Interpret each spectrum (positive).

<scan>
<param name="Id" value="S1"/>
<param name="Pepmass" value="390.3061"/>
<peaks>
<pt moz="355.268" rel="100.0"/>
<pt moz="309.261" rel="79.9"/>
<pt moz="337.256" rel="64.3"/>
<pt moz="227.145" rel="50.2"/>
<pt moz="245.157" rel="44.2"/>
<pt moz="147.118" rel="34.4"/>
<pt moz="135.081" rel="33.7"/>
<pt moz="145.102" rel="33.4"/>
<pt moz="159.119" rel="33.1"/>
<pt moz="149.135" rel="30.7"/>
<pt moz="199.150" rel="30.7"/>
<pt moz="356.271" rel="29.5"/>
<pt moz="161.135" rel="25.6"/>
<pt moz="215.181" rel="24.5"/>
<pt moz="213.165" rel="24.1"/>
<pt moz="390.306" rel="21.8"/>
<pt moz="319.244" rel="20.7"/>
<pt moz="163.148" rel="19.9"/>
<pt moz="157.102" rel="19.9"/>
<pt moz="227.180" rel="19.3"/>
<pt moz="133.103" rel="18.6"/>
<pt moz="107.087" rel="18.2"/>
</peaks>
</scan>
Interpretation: Composition C24H40NO3+; not identified further. Class: Steroids and steroid derivatives. (p = 0.98). Eluted at 357 s.
Chance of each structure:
CC(CCC(=O)O)C1CCC2C3=CCC4CCCCC4(C)C3CC(=O)C21C as [M+NH4]+ (in silico): 0.07
CC(CCC(=O)O)C1CCC2C3CCC4CC(N)CCC4(C)C3CC(=O)C12C as [M+H]+ (in silico): 0.03
none of these: 0.90
Assigned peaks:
107.087 = C8H11+
133.103 = C10H13+
135.081 = C9H11O+
145.102 = C11H13+
147.118 = C11H15+
157.102 = C12H13+
159.119 = C12H15+
163.148 = C12H19+
199.150 = C15H19+
213.165 = C16H21+
215.181 = C16H23+
227.180 = C17H23+
309.261 = C23H33+ (loss of CH7NO3)
319.244 = C24H31+ (loss of H9NO3)
337.256 = C24H33O+ (loss of 2 H2O + NH3)
390.306 = C24H40NO3+ (precursor)

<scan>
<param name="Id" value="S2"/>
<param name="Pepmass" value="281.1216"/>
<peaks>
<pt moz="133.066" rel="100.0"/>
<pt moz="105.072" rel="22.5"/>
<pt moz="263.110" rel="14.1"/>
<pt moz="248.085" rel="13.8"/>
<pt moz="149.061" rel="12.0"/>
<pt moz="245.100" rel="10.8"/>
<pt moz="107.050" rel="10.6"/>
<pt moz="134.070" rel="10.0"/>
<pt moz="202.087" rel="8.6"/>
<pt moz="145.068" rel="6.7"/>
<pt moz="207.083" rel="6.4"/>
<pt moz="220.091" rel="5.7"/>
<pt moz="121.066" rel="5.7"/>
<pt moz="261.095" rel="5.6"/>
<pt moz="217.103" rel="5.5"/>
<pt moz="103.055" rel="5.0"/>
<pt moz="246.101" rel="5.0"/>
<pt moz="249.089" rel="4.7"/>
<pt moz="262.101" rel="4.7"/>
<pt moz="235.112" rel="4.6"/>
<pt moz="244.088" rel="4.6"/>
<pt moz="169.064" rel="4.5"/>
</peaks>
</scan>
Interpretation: Best ion formula, uncertain: C15H21O3S+. (p = 0.55). Eluted at 361 s.
Assigned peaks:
103.055 = C8H7+
105.072 = C8H9+
107.050 = C7H7O+
121.066 = C8H9O+
133.066 = C9H9O+
145.068 = C7H13OS+
149.061 = C9H9O2+
169.064 = C12H9O+
207.083 = C12H15OS+ (loss of C3H6O2)
245.100 = C15H17OS+ (loss of 2 H2O)
263.110 = C15H19O2S+ (loss of H2O)

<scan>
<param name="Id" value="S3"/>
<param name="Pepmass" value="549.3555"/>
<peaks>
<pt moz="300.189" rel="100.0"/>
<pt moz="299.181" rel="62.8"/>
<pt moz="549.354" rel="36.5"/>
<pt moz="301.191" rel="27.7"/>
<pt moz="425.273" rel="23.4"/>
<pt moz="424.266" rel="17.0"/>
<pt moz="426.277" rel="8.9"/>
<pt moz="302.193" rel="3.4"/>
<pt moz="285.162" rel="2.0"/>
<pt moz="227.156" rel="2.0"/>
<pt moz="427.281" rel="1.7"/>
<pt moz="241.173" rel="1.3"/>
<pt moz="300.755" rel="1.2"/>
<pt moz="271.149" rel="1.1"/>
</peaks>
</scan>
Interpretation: Best ion formula, uncertain: C30H49N2O7+. This ion alone may not settle the call. (p = 0.64). Eluted at 362 s.
Assigned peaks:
425.273 = C27H37O4+
549.354 = C30H49N2O7+ (precursor)

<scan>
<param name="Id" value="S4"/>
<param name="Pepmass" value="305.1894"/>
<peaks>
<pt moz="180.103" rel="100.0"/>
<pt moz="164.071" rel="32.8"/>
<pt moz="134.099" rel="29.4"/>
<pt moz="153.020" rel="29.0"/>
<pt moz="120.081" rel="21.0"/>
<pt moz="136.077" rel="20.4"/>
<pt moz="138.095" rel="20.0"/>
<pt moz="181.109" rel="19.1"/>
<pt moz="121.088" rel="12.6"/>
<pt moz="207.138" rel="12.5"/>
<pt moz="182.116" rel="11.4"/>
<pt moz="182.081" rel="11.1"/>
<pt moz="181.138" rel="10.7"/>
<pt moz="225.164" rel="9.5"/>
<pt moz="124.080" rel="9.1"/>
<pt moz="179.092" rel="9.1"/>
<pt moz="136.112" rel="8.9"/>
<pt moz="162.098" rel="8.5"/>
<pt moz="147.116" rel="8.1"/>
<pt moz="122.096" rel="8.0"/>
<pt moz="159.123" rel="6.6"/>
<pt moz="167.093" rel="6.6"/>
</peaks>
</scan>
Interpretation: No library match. Tentative formulas, best first: C17H25N2O3+ 0.08. Low-mass fragments fit 120.081 C8H10N+. Commonly read as 120.081 (phenylalanine immonium), though other structures fit. Eluted at 364 s.

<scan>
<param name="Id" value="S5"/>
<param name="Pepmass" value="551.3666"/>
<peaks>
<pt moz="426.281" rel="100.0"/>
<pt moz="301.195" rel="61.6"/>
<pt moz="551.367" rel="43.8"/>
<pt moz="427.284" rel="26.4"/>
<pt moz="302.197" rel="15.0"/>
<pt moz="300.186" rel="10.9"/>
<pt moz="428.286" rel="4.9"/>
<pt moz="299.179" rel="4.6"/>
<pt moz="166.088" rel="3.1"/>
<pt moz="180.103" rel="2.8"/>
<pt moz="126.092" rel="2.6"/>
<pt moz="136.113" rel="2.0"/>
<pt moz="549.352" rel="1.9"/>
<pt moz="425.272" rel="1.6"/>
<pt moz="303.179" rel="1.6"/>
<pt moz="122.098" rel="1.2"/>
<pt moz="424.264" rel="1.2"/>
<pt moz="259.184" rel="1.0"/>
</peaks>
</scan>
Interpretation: Best ion formula, uncertain: C32H47N4O4+. (p = 0.50). Eluted at 368 s.
Assigned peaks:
301.195 = C23H25+
426.281 = C30H36NO+
551.367 = C32H47N4O4+ (precursor)

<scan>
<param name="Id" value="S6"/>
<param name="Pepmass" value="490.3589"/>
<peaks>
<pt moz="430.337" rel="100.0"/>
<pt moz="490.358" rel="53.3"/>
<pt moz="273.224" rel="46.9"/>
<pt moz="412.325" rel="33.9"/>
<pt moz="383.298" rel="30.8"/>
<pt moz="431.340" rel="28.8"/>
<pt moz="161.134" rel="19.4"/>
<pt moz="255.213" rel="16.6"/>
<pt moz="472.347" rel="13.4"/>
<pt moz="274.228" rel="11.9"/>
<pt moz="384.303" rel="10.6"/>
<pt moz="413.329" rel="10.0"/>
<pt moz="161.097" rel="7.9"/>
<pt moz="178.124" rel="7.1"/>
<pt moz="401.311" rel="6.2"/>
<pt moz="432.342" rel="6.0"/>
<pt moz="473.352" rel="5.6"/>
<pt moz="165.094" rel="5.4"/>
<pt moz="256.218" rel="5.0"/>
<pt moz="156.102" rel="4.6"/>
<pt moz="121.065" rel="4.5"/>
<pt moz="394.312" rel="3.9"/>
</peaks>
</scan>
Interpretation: Best ion formula, uncertain: C29H48NO5+. This scan alone may not settle the call. (p = 0.85). Eluted at 368 s.
Assigned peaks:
121.065 = C8H9O+
156.102 = C8H14NO2+
161.097 = C11H13O+
161.134 = C12H17+
178.124 = C11H16NO+
255.213 = C19H27+
273.224 = C19H29O+
383.298 = C26H39O2+
412.325 = C27H42NO2+ (loss of C2H6O3)
430.337 = C27H44NO3+ (loss of C2H4O2)
472.347 = C29H46NO4+ (loss of H2O)
490.358 = C29H48NO5+ (precursor)

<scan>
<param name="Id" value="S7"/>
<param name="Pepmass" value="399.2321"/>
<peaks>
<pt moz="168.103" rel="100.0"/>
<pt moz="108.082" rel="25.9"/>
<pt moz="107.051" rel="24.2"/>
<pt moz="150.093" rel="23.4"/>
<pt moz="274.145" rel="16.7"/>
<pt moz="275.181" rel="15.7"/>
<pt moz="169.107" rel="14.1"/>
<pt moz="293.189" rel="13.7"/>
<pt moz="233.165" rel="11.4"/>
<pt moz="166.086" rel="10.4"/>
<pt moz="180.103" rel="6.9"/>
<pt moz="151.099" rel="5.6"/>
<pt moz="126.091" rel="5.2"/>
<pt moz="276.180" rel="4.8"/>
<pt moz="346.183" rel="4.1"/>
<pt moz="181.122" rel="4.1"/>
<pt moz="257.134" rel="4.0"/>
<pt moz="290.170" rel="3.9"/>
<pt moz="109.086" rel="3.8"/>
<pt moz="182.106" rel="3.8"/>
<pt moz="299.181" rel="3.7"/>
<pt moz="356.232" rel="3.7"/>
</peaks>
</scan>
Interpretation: Likely formula C23H30N2O4 ([M+H]+, ion C23H31N2O4+). (p = 0.81). Eluted at 369 s.
Assigned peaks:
107.051 = C7H7O+
108.082 = C7H10N+
126.091 = C7H12NO+
150.093 = C9H12NO+
166.086 = C9H12NO2+
168.103 = C9H14NO2+
180.103 = C10H14NO2+
181.122 = C11H17O2+
233.165 = C14H21N2O+
274.145 = C16H20NO3+
275.181 = C21H23+
346.183 = C23H24NO2+ (loss of 2 H2O + NH3)

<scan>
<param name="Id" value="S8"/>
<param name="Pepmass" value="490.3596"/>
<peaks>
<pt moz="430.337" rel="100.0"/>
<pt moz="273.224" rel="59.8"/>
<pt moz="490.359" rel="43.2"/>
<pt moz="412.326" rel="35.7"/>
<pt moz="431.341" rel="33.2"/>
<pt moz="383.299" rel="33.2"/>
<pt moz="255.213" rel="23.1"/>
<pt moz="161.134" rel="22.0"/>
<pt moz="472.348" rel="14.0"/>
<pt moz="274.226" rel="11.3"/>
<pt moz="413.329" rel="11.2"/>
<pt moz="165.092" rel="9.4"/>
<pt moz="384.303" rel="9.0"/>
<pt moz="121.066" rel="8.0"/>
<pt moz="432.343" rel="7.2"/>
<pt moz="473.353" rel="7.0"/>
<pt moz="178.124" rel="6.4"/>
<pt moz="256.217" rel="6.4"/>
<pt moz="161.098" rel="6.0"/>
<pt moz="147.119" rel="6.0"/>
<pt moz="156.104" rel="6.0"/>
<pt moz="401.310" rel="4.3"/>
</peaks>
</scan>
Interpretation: Best ion formula, uncertain: C29H48NO5+. This scan alone may not settle the call. (p = 0.78). Eluted at 370 s.
Assigned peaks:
121.066 = C8H9O+
147.119 = C11H15+
161.098 = C11H13O+
161.134 = C12H17+
165.092 = C10H13O2+
178.124 = C11H16NO+
255.213 = C19H27+
273.224 = C19H29O+
430.337 = C27H44NO3+ (loss of C2H4O2)
490.359 = C29H48NO5+ (precursor)

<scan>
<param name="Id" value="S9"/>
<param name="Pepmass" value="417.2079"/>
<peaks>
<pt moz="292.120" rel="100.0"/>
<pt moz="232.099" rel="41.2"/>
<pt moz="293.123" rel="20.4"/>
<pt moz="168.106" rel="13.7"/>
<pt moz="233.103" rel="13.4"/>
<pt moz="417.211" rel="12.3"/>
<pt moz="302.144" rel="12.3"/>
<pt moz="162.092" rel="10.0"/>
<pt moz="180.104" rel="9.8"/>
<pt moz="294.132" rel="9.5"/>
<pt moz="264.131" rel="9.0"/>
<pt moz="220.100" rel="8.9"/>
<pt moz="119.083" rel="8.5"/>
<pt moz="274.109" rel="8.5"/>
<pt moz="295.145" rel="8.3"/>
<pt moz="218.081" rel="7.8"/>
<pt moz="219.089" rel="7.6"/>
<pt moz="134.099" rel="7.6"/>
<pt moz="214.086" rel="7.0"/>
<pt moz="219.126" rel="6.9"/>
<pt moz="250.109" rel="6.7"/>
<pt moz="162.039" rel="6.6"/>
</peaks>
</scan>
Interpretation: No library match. Tentative formulas, best first: C19H33N2O6S+ 0.08. Eluted at 372 s.

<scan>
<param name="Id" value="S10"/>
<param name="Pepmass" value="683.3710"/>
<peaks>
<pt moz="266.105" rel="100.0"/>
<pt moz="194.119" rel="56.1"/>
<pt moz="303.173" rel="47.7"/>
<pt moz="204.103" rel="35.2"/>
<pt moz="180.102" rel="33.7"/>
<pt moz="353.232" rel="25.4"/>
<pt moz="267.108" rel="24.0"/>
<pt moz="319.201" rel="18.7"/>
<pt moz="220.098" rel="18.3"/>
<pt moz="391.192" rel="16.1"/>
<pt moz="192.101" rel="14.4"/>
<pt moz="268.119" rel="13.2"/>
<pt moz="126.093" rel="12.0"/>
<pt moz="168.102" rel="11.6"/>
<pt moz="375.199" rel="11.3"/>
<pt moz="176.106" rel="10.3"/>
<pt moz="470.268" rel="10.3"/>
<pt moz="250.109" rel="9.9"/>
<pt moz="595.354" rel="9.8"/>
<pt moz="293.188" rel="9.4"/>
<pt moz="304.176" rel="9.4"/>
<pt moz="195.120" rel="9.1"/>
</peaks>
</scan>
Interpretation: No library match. No formula scored well. Low-mass fragments fit 126.093 C7H12NO+. Eluted at 375 s.

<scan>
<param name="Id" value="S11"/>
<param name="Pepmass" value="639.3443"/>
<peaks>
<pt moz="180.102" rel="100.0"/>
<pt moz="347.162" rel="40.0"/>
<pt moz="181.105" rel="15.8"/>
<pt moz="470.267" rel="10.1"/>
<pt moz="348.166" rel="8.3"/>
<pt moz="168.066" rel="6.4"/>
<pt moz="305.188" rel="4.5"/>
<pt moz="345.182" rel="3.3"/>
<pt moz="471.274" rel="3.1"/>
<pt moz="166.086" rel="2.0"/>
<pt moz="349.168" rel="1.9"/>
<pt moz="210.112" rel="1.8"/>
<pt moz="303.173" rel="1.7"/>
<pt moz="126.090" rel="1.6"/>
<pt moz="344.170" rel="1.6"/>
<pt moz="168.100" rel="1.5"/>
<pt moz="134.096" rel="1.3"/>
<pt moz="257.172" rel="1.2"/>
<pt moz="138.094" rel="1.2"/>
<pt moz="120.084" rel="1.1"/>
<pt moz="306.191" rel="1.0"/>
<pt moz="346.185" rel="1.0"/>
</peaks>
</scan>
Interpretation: Likely formula C34H46N4O8 ([M+H]+, ion C34H47N4O8+). Class: Tetrapyrroles and derivatives. (p = 0.77). Eluted at 383 s.
Assigned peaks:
168.066 = C8H10NO3+
180.102 = C10H14NO2+
347.162 = C18H23N2O5+

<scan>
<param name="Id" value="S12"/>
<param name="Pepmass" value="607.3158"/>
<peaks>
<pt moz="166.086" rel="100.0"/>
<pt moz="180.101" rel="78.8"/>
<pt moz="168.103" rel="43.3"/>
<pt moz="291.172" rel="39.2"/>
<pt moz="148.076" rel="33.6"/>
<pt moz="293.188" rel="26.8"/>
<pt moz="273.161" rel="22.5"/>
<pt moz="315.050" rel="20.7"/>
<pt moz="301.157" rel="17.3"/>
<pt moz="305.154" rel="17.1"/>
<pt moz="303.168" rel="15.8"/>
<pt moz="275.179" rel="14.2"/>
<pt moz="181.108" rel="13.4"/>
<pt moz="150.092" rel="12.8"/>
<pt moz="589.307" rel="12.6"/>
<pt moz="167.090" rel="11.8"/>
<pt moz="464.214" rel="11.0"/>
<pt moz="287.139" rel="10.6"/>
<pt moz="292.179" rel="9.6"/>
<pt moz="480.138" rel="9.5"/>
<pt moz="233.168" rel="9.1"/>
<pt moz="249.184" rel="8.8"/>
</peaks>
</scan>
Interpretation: Likely formula C33H42N4O7 ([M+H]+, ion C33H43N4O7+). Class: Tetrapyrroles and derivatives. (p = 0.80). Eluted at 384 s.
Assigned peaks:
148.076 = C9H10NO+
150.092 = C9H12NO+
166.086 = C9H12NO2+
168.103 = C9H14NO2+
273.161 = C16H21N2O2+
275.179 = C21H23+
287.139 = C16H19N2O3+
291.172 = C16H23N2O3+
301.157 = C17H21N2O3+
305.154 = C21H21O2+
589.307 = C33H41N4O6+ (loss of H2O)

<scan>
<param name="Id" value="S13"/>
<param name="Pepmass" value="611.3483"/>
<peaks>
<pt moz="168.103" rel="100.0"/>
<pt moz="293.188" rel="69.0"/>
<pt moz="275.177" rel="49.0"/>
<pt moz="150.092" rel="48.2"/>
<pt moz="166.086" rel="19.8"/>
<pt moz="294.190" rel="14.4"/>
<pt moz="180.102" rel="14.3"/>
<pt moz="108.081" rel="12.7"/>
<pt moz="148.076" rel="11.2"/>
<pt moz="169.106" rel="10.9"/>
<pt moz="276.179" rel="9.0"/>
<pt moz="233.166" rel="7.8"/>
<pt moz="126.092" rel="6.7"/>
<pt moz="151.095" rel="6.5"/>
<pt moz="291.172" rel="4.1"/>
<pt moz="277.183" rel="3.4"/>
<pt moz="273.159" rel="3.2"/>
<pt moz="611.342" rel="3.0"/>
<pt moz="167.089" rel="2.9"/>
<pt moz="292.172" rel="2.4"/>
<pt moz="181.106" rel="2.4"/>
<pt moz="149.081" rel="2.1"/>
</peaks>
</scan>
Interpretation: Best ion formula, uncertain: C33H47N4O7+. Class: Tetrapyrroles and derivatives. (p = 0.85). Eluted at 386 s.
Assigned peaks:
108.081 = C7H10N+
126.092 = C7H12NO+
148.076 = C9H10NO+
150.092 = C9H12NO+
166.086 = C9H12NO2+
168.103 = C9H14NO2+
180.102 = C10H14NO2+
233.166 = C14H21N2O+
275.177 = C16H23N2O2+
293.188 = C16H25N2O3+
611.342 = C33H47N4O7+ (precursor)

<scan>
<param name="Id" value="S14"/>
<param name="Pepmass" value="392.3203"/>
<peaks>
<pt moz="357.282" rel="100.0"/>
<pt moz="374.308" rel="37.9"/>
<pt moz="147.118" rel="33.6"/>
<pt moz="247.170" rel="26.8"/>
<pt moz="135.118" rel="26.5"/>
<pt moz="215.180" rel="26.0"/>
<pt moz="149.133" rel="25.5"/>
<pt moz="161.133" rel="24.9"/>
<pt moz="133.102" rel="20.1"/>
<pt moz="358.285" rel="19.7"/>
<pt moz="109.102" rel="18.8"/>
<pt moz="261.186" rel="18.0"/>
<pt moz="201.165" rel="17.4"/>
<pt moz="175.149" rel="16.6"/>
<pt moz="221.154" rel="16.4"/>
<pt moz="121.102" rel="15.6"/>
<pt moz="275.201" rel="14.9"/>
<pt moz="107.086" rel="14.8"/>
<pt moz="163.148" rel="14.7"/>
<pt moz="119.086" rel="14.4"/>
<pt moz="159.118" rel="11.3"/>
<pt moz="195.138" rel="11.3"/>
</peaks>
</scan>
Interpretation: Composition C24H42NO3+; not identified further. This scan alone may not settle the call. (p = 0.91). Eluted at 387 s.
Assigned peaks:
107.086 = C8H11+
109.102 = C8H13+
119.086 = C9H11+
121.102 = C9H13+
133.102 = C10H13+
135.118 = C10H15+
147.118 = C11H15+
149.133 = C11H17+
159.118 = C12H15+
161.133 = C12H17+
163.148 = C12H19+
175.149 = C13H19+
195.138 = C12H19O2+
201.165 = C15H21+
215.180 = C16H23+
221.154 = C14H21O2+
247.170 = C16H23O2+
261.186 = C17H25O2+
275.201 = C18H27O2+
357.282 = C24H37O2+ (loss of H2O + NH3)
374.308 = C24H40NO2+ (loss of H2O)

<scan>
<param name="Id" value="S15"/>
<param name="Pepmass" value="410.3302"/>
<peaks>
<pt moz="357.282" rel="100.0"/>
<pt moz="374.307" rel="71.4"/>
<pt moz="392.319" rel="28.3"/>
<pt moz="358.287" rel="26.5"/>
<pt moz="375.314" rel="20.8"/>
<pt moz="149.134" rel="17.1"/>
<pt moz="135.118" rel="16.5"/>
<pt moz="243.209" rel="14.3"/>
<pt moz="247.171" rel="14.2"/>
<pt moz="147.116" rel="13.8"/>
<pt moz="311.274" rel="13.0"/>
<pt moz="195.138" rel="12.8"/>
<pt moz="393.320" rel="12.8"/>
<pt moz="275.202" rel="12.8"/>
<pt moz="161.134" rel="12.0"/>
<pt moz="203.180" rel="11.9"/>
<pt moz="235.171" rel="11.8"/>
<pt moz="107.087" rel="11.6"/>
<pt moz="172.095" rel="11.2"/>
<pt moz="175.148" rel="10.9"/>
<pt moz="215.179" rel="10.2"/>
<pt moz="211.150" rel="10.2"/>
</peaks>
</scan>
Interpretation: Best ion formula, uncertain: C24H44NO4+. This scan alone may not settle the call. (p = 0.80). Eluted at 389 s.
Assigned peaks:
107.087 = C8H11+
135.118 = C10H15+
147.116 = C11H15+
149.134 = C11H17+
161.134 = C12H17+
175.148 = C13H19+
195.138 = C12H19O2+
203.180 = C15H23+
211.150 = C16H19+
215.179 = C16H23+
235.171 = C15H23O2+
311.274 = C23H35+ (loss of CH9NO4)
357.282 = C24H37O2+ (loss of 2 H2O + NH3)
374.307 = C24H40NO2+ (loss of 2 H2O)
392.319 = C24H42NO3+ (loss of H2O)

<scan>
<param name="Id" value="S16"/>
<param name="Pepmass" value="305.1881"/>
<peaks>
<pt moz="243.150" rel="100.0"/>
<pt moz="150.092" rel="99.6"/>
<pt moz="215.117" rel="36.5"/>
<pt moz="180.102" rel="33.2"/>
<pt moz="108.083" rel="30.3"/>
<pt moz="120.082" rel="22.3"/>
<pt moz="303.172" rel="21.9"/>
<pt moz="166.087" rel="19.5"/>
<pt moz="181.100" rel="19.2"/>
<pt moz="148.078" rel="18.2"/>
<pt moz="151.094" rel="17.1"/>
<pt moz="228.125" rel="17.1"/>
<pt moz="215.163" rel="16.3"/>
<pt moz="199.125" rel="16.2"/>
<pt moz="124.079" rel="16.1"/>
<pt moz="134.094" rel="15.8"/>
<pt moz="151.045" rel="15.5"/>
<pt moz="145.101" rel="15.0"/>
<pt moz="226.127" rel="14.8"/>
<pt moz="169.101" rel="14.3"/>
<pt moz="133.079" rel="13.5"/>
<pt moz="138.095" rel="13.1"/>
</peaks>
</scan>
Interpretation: Likely formula C17H24N2O3 ([M+H]+, ion C17H25N2O3+). This scan alone may not settle the call. (p = 0.85). Eluted at 391 s.
Assigned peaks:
120.082 = C8H10N+
145.101 = C11H13+
150.092 = C9H12NO+
166.087 = C9H12NO2+
169.101 = C13H13+
180.102 = C10H14NO2+
181.100 = C14H13+
215.117 = C13H15N2O+ (loss of C4H10O2)
243.150 = C15H19N2O+ (loss of C2H6O2)

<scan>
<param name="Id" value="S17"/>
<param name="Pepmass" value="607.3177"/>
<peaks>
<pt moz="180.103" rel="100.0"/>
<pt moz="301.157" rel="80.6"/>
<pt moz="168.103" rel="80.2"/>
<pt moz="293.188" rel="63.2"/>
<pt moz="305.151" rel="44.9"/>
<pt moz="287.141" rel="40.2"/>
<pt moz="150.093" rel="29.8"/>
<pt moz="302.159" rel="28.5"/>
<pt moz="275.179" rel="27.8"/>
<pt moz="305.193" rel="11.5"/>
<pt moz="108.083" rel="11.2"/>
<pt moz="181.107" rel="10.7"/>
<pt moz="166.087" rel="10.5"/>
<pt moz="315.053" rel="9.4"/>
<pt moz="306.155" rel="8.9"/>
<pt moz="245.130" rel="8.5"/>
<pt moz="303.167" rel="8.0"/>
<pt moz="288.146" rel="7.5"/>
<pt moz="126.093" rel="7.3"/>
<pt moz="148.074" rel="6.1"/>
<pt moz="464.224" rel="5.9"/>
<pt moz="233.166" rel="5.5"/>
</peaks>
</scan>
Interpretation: Best ion formula, uncertain: C33H43N4O7+. Class: Tetrapyrroles and derivatives. This scan alone may not settle the call. (p = 0.85). Eluted at 391 s.
Assigned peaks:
166.087 = C9H12NO2+
168.103 = C9H14NO2+
180.103 = C10H14NO2+
233.166 = C14H21N2O+
245.130 = C14H17N2O2+
287.141 = C16H19N2O3+
303.167 = C12H23N4O5+
305.151 = C16H21N2O4+
305.193 = C22H25O+
464.224 = C31H30NO3+

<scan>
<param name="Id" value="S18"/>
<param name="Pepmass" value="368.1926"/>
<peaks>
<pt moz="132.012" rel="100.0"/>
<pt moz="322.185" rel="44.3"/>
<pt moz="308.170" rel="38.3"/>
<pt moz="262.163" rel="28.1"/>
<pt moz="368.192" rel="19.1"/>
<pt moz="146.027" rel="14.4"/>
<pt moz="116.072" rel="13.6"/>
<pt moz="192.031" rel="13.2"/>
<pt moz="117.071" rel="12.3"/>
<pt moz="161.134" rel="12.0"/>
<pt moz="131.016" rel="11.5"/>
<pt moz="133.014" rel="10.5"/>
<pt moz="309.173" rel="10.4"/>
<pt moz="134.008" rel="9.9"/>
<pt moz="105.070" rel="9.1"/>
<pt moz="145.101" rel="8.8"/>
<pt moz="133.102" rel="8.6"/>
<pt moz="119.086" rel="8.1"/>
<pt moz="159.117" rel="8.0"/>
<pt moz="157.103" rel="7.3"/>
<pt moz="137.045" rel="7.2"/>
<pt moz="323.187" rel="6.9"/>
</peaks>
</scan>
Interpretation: Likely formula C19H29NO4S ([M+H]+, ion C19H30NO4S+). This scan alone may not settle the call. (p = 0.84). Eluted at 394 s.
Assigned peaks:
105.070 = C8H9+
116.072 = C5H10NO2+
117.071 = C9H9+
119.086 = C9H11+
131.016 = C5H7O2S+
132.012 = C4H6NO2S+
133.102 = C10H13+
145.101 = C11H13+
146.027 = C5H8NO2S+
159.117 = C12H15+
161.134 = C12H17+
192.031 = C9H6NO4+
262.163 = C16H24NS+
308.170 = C17H26NO2S+ (loss of C2H4O2)
322.185 = C18H28NO2S+ (loss of CH2O2)
368.192 = C19H30NO4S+ (precursor)

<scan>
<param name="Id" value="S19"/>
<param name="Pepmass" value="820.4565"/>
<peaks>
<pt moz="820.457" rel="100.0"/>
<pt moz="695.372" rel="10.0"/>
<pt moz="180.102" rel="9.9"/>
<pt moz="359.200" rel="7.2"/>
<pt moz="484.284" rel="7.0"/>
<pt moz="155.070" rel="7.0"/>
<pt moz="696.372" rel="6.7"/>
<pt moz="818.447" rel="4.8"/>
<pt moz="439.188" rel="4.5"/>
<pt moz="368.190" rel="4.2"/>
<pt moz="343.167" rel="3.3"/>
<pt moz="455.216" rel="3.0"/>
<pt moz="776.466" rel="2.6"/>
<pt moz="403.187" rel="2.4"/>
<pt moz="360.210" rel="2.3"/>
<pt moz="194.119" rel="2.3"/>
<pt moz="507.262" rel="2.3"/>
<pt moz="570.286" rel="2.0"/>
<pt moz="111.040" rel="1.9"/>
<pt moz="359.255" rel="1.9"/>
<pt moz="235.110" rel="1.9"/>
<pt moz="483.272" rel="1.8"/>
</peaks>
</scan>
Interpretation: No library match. No formula scored well. Mass differences fit CO2 to 776.466. Eluted at 394 s.

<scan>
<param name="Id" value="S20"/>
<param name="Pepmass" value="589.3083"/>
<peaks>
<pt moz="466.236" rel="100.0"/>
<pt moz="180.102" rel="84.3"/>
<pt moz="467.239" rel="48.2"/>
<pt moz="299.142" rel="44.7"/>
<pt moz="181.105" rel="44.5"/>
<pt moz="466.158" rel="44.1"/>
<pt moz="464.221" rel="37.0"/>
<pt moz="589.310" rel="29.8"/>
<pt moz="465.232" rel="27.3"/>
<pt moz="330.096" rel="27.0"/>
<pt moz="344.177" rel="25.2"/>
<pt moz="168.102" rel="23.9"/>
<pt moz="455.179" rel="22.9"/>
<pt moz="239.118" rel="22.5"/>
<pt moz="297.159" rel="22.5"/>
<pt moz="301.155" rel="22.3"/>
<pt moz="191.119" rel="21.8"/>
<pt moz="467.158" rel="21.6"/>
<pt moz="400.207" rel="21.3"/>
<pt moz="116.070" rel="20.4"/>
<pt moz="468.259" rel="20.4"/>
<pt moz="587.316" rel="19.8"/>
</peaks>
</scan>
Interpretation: Likely formula C33H40N4O6 ([M+H]+, ion C33H41N4O6+). Class: Tetrapyrroles and derivatives. This scan alone may not settle the call. (p = 0.75). Eluted at 399 s.
Chance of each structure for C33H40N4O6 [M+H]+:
C=CC1=C(C)C(CC2=NC(=Cc3[nH]c(CC4NC(=O)C(C)=C4CC)c(C)c3CCC(=O)O)C(CCC(=O)O)=C2C)NC1=O: 0.29
C=CC1=C(C)C(=O)NC1CC1=NC(=Cc2[nH]c(CC3NC(=O)C(CC)=C3C)c(C)c2CCC(=O)O)C(CCC(=O)O)=C1C: 0.04
none of these: 0.67
Assigned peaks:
116.070 = C5H10NO2+
168.102 = C9H14NO2+
180.102 = C10H14NO2+
191.119 = C11H15N2O+
239.118 = C15H15N2O+
301.155 = C17H21N2O3+
330.096 = C17H16NO6+
344.177 = C22H22N3O+
468.259 = C31H34NO3+
589.310 = C33H41N4O6+ (precursor)

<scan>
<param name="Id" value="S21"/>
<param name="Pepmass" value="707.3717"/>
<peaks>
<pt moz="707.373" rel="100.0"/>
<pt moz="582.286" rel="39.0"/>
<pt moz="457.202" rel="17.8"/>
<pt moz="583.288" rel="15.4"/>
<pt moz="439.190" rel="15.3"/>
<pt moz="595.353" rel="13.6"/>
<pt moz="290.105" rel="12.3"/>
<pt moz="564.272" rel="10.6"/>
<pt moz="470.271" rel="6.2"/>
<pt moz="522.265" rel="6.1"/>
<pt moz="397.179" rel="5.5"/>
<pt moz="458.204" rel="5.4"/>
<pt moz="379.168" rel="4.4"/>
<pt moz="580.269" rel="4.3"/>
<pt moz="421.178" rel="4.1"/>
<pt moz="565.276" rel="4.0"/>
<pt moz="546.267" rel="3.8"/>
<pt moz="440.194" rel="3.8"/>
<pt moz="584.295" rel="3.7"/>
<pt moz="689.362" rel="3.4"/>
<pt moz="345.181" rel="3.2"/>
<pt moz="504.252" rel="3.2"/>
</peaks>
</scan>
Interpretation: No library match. Tentative formulas, best first: C43H51N2O7+ 0.16. Eluted at 400 s.

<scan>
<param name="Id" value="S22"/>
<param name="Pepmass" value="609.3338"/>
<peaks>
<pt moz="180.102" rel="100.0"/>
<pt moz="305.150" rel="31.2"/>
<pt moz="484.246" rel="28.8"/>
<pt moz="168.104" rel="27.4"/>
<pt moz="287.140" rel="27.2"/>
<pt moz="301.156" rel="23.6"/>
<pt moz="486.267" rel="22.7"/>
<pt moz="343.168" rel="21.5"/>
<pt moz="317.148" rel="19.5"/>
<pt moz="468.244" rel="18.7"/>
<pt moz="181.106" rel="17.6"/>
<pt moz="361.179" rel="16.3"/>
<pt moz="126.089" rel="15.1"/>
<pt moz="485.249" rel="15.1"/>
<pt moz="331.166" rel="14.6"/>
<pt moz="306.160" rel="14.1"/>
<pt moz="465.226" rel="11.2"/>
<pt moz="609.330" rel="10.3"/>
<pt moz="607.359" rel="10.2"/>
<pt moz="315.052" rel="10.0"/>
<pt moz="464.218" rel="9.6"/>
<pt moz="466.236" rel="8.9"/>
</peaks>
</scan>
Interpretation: Likely formula C33H44N4O7 ([M+H]+, ion C33H45N4O7+). Class: Tetrapyrroles and derivatives. This scan alone may not settle the call. (p = 0.85). Eluted at 401 s.
Chance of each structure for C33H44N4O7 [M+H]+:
CCC1=C(C)C(Cc2[nH]c(Cc3[nH]c(CC4NC(=O)C(C)=C4CCO)c(C)c3CCC(=O)O)c(CCC(=O)O)c2C)NC1=O: 0.11
none of these: 0.89
Assigned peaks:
180.102 = C10H14NO2+
287.140 = C16H19N2O3+
301.156 = C17H21N2O3+
305.150 = C16H21N2O4+
306.160 = C19H20N3O+
331.166 = C18H23N2O4+
464.218 = C26H30N3O5+
465.226 = C28H33O6+
485.249 = C30H33N2O4+
486.267 = C31H36NO4+
609.330 = C33H45N4O7+ (precursor)

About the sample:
Listed for the study as a whole: Homo sapiens, Rattus norvegicus
MS platform: maXis
Preparation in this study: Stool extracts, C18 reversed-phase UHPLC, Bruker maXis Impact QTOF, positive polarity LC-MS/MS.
Material: stool
Method: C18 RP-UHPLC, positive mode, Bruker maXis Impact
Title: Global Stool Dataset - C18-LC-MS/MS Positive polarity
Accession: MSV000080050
